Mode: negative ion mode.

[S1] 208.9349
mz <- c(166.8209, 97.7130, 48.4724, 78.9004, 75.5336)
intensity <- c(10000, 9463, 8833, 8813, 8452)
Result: Best ion formula, uncertain: C2H6ClO5S2-. Another ion of the same compound would help confirm this. Much of the strong signal is not assigned to this ion. Retention time: 794 s. CE 77.

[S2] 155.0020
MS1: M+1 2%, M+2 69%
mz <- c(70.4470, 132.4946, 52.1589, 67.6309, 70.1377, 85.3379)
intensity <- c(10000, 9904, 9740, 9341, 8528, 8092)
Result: Best ion formula, uncertain: C3H7O5S-. This scan alone may not settle the call. Much of the strong signal is not assigned to this ion. Retention time: 794 s. CE 77.

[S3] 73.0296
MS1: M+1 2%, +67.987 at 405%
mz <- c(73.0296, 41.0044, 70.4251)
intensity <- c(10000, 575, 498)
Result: The ion is C3H5O2-. This scan alone may not settle the call. Retention time: 794 s. CE 77.

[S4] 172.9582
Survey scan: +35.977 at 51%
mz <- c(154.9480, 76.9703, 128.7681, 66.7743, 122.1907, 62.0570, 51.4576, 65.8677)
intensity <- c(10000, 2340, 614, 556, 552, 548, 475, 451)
assignment <- c("C2H3O4S2-", "CHO2S-", NA, NA, NA, NA, NA, NA)
Result: Best ion formula, uncertain: C2H5O5S2-. This scan alone may not settle the call. Retention time: 794 s. CE 77.

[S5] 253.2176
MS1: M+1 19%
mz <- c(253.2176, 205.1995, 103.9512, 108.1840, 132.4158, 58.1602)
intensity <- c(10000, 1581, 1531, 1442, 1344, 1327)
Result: The ion is C16H29O2-. This scan alone may not settle the call. Retention time: 794 s. CE 77.

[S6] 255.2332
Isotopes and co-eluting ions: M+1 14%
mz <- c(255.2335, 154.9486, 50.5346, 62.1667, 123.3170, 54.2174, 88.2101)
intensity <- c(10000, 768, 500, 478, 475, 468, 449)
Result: The ion is C16H31O2-. This scan alone may not settle the call. Retention time: 795 s. CE 77.

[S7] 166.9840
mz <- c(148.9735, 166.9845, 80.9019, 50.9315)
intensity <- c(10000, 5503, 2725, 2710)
assignment <- c("C4H5O2S2-", "C4H7O3S2- (precursor)", NA, NA)
Result: Best ion formula, uncertain: C4H7O3S2-. Retention time: 795 s. CE 77.
Possible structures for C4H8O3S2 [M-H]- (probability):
9% 2,3-bis(sulfanyl)oxolane-2,4-diol, OC1COC(O)(S)C1S
5% 4-Hydroxy-5-(hydroxymethyl)-1,2-dithiolane 1-oxide, [O-][S+]1SCC(O)C1CO
4% 3-(hydroxymethyl)-1-oxodithiolan-4-ol, [O-][S+]1CC(O)C(CO)S1
82% something else

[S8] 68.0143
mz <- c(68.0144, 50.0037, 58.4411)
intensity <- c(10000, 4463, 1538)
assignment <- c("C3H2NO- (precursor)", "C3N-", NA)
Result: Likely formula C3H3NO ([M-H]-, ion C3H2NO-). This scan alone may not settle the call. Retention time: 795 s. CE 77.

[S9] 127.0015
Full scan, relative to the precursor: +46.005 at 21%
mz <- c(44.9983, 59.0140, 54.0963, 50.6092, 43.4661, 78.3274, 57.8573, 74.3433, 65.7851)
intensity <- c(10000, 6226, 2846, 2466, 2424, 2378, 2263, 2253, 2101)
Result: Probably not a sample metabolite as such: salt cluster ion, C3H4O4Na-. Retention time: 796 s. CE 77.

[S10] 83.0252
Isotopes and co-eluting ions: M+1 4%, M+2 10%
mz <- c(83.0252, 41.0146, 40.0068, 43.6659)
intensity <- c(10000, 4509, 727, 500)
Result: Likely formula C3H4N2O ([M-H]-, ion C3H3N2O-). Retention time: 796 s. CE 77.
Possible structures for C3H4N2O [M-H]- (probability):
45% N-cyanoacetamide, CC(=O)NC#N
55% something else

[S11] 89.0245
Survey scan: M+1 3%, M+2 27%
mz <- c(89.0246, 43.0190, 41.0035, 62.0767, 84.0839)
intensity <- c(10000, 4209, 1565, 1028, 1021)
assignment <- c("C3H5O3- (precursor)", "C2H3O-", "C2HO-", NA, NA)
Result: Best ion formula, uncertain: C3H5O3-. Retention time: 796 s. CE 77.

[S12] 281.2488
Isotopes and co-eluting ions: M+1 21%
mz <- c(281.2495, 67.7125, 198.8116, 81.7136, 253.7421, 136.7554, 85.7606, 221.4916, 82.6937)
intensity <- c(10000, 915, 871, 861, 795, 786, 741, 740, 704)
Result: The ion is C18H33O2-. This scan alone may not settle the call. Retention time: 797 s. CE 77.

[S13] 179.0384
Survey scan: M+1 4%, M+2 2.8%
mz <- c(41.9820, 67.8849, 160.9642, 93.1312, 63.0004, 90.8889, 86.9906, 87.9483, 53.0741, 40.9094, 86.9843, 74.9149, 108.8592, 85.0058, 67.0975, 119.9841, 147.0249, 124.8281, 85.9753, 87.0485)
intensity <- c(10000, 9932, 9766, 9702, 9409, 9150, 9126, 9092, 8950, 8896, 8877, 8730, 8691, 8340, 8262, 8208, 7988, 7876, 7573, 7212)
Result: Reads as inorganic or metal-containing ion. Retention time: 797 s. CE 77.

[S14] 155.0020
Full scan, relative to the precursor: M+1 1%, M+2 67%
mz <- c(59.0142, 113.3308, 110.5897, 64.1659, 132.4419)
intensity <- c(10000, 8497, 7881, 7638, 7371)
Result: Best ion formula, uncertain: C3H7O5S-. This scan alone may not settle the call. Retention time: 797 s. CE 77.

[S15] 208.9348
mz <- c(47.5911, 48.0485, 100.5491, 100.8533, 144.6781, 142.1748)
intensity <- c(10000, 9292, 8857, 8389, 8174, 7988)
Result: Best ion formula, uncertain: C2H6ClO5S2-. Another ion of the same compound would help confirm this. Much of the strong signal is not assigned to this ion. Retention time: 798 s. CE 77.

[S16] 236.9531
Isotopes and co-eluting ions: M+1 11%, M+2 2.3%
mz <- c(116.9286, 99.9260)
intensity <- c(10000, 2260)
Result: Reads as inorganic or metal-containing ion. This scan alone may not settle the call. Retention time: 798 s. CE 77.

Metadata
Mass spectrometer: Thermo Orbitrap Exploris 240
This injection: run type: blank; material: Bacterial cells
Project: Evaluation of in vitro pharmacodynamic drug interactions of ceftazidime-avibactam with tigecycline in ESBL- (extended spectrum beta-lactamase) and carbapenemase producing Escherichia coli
